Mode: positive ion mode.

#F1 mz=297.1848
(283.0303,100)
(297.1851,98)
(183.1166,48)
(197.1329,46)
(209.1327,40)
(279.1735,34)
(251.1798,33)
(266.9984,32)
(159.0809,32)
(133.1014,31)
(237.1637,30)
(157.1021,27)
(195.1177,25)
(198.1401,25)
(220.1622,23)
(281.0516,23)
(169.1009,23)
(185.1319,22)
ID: Precursor loses CH2O2 to 251.1798, C2H4O2 to 237.1637. By mass alone: 157.1021 C12H13+, 133.1014 C10H13+. Formula: undetermined. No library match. Retention time: 585 s.

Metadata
Sample origin: Synechococcus elongatus PCC 7942
Acquired on: Q Exactive HF
Extract: solid phase extraction
Material: culture supernatant
Setting: shaking flask culture
Study: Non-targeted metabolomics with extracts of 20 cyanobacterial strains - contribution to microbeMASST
